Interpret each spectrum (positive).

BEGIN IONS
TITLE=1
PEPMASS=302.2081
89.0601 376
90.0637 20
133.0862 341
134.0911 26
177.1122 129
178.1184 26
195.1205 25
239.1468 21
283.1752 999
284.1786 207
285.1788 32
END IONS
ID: Small ions: 133.0862 C6H13O3+, 89.0601 C4H9O2+. Eluted at 2.2 min.

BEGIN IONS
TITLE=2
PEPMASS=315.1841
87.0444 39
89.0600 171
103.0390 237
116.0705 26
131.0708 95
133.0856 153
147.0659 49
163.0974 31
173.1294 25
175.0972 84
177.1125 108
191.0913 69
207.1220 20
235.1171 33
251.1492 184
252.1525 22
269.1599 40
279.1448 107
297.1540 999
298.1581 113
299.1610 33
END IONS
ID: Likely magnesium adduct ion: MgC15H31O3S+. (p = 0.50). Eluted at 2.2 min.

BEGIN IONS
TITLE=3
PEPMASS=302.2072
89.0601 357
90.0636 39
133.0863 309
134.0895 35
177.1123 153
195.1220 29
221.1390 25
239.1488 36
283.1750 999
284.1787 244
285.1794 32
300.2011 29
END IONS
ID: Likely magnesium adduct ion: MgC16H31O2Na+. (p = 0.53). Eluted at 2.2 min.

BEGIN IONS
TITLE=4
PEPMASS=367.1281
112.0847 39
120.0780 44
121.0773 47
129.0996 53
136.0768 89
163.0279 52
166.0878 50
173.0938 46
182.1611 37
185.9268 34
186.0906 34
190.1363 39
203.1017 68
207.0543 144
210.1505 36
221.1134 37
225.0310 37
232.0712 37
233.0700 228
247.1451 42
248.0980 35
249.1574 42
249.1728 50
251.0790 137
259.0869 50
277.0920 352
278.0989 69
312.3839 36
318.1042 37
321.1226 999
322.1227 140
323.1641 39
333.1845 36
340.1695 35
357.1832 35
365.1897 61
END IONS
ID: Ion C20H19N2O5+, likely [M+H]+ of C20H18N2O5; structure open. A better scan would help confirm this. (p = 0.76). Eluted at 2.2 min.
Annotated peaks: 321.1226: C19H17N2O3+ loss of CH2O2 | 259.0869: C17H11N2O+ | 251.0790: C12H13NO5+• | 233.0700: C12H11NO4+• | 136.0768: C8H10NO+

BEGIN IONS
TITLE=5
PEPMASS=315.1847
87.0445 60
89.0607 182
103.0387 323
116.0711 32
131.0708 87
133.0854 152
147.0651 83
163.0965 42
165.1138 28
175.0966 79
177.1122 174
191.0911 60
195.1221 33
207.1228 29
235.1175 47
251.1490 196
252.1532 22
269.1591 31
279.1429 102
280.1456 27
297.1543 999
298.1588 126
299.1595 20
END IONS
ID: Likely magnesium adduct ion: MgC15H31O3S+. (p = 0.50). Eluted at 2.2 min.

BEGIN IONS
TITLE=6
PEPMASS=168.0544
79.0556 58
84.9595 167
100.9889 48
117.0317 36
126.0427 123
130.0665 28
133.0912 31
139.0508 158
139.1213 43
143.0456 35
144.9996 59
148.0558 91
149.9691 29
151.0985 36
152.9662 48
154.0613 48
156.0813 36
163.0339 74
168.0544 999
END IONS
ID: Small ions: 139.0508 C6H7N2O2+. Eluted at 2.2 min.

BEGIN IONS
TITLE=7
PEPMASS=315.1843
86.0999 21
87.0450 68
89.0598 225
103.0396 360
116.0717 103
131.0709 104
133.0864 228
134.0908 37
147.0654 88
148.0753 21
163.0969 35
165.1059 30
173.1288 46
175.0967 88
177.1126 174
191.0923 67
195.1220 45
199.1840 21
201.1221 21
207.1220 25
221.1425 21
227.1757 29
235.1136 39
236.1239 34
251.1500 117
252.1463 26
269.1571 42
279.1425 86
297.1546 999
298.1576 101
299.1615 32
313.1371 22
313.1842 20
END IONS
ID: Likely magnesium adduct ion: MgC15H31O3S+. (p = 0.50). Eluted at 2.2 min.

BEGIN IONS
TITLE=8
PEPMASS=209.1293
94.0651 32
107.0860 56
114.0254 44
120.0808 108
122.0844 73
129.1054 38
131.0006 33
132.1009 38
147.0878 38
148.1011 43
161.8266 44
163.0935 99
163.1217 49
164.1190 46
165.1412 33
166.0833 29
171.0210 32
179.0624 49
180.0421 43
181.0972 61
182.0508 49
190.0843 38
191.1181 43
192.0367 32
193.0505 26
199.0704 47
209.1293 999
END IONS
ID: Best ion formula, uncertain: C11H17N2O2+. A better scan would help confirm this. Eluted at 2.2 min.

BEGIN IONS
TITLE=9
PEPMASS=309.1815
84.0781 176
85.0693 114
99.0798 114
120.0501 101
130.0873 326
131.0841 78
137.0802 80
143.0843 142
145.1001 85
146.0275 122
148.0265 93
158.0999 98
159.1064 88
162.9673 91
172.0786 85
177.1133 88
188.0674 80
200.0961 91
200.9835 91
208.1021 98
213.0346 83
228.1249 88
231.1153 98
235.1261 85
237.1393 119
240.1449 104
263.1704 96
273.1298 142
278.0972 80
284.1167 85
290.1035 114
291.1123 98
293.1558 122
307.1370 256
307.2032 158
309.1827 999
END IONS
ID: Best ion formula, uncertain: C16H25N2O4+. A better scan would help confirm this. Eluted at 2.2 min.

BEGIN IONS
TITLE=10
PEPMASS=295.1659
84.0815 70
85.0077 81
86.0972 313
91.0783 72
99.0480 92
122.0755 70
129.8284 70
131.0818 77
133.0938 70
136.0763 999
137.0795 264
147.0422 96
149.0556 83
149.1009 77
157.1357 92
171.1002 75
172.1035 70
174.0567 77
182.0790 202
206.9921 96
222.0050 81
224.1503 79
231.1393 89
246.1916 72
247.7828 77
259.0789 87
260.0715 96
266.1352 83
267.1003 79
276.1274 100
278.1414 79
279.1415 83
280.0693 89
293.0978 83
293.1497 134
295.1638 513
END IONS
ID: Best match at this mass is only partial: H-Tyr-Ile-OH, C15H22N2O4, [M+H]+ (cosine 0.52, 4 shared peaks). Ranked ion formulas (unconfirmed): C15H23N2O4+ (score 0.42, explains 34%). Small ions: 136.0763 C8H10NO+, 131.0818 C5H11N2O2+, 86.0972 C5H12N+, 84.0815 C5H10N+. Eluted at 2.3 min.

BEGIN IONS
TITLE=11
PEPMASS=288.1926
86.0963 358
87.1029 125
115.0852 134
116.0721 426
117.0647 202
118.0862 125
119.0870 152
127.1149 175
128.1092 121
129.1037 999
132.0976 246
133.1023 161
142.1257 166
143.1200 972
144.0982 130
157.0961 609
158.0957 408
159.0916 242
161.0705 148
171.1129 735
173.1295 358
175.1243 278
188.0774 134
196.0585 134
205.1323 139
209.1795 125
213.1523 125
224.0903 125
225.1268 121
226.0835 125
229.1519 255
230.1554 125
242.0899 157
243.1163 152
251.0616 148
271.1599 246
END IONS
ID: Best ion formula, uncertain: C13H26N3O4+. A better scan would help confirm this. Eluted at 2.3 min.

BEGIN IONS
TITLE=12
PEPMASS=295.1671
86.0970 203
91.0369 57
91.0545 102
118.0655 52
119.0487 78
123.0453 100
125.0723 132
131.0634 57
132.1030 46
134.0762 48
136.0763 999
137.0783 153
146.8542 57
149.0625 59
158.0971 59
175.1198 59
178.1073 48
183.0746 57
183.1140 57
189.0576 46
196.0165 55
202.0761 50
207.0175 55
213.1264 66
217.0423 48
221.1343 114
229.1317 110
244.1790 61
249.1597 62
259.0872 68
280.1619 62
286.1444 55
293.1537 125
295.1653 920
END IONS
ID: Ion C15H23N2O4+, likely [M+H]+ of C15H22N2O4; structure open. A better scan would help confirm this. (p = 0.84). Eluted at 2.3 min.
Possible structures for C15H22N2O4 [M+H]+ (probability): CCCCC(NC(=O)C(N)Cc1ccc(O)cc1)C(=O)O: 0.04 | H-Leu-Tyr-OH, CC(C)CC(N)C(=O)NC(Cc1ccc(O)cc1)C(=O)O: 0.03 | H-Tyr-Ile-OH, CCC(C)C(NC(=O)C(N)Cc1ccc(O)cc1)C(=O)O: 0.03 | other: 0.90
Annotated peaks: 295.1653: precursor | 249.1597: C14H21N2O2+ loss of CH2O2 | 183.1140: C9H15N2O2+ | 178.1073: C7H16NO4+ | 158.0971: C11H12N+ | 136.0763: C8H10NO+ | 132.1030: C6H14NO2+ | 123.0453: C7H7O2+ | 119.0487: C8H7O+ | 118.0655: C8H8N+ | 91.0545: C7H7+ | 86.0970: C5H12N+

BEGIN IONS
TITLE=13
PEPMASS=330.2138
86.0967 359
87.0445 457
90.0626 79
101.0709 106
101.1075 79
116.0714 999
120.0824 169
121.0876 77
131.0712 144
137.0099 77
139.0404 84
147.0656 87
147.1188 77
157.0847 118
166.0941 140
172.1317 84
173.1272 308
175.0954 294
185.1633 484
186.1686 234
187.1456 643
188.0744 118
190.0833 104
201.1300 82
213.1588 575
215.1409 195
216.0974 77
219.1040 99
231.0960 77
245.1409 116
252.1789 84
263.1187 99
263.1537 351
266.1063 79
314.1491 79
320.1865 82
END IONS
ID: Small ions: 116.0714 C5H10NO2+, 101.1075 C5H13N2+, 101.0709 C4H9N2O+, 87.0445 C4H7O2+, 86.0967 C5H12N+. Eluted at 2.3 min.

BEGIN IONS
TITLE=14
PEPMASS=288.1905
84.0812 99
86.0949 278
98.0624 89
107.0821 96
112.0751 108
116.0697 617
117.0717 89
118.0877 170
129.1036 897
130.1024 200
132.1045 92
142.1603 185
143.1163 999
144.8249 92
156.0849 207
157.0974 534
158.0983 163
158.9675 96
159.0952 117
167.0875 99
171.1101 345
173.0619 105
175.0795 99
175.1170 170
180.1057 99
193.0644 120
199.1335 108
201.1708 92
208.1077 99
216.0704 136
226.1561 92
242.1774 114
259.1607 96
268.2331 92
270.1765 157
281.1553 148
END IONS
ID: Best ion formula, uncertain: C13H26N3O4+. A better scan would help confirm this. Eluted at 2.3 min.

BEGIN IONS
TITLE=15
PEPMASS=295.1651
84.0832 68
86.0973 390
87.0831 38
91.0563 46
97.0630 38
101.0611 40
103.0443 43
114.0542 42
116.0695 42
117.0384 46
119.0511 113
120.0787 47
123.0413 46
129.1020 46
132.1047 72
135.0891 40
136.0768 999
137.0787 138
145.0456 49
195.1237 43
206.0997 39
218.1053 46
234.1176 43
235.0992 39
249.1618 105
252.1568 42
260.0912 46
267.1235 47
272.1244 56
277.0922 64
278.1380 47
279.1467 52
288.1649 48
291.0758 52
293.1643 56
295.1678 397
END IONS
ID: Tentatively H-Tyr-Ile-OH, CCC(C)C(NC(=O)C(N)Cc1ccc(O)cc1)C(=O)O or a related isomer (C15H22N2O4, [M+H]+). (p = 0.58). Eluted at 2.3 min.
Possible structures for C15H22N2O4 [M+H]+ (probability): H-Tyr-Ile-OH, CCC(C)C(NC(=O)C(N)Cc1ccc(O)cc1)C(=O)O: 0.14 | H-Leu-Tyr-OH, CC(C)CC(N)C(=O)NC(Cc1ccc(O)cc1)C(=O)O: 0.07 | H-Tyr-Leu-OH, CC(C)CC(NC(=O)C(N)Cc1ccc(O)cc1)C(=O)O: 0.05 | CCCCC(NC(=O)C(N)Cc1ccc(O)cc1)C(=O)O: 0.05 | other: 0.69
Annotated peaks: 295.1678: precursor | 278.1380: C15H20NO4+ loss of NH3 | 136.0768: C8H10NO+ | 129.1020: C6H13N2O+ | 123.0413: C2H7N2O4+ | 114.0542: C5H8NO2+ | 86.0973: C5H12N+

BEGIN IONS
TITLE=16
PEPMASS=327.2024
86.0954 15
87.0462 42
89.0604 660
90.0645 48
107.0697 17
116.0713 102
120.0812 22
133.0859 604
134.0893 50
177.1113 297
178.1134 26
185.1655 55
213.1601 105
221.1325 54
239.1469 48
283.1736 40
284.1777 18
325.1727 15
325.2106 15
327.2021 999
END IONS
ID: [M+H]+ of C14H30O8, probably heptaethylene glycol, OCCOCCOCCOCCOCCOCCOCCO. A better scan would help confirm this. (p = 0.80). Eluted at 2.3 min.
Possible structures for C14H30O8 [M+H]+ (probability): heptaethylene glycol, OCCOCCOCCOCCOCCOCCOCCO: 0.80 | other: 0.20
Annotated peaks: 327.2021: precursor | 133.0859: C6H13O3+ (*CCOCCOCCO) | 89.0604: C4H9O2+ (*CCOCCO)

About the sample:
Source: Homo sapiens
Instrument: maXis
Study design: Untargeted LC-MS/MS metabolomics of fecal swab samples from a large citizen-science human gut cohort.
Material: feces
Extract: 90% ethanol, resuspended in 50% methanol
Clinical group: unhealthy (not otherwise specified)
Project: AmericanGut3K dataset
MassIVE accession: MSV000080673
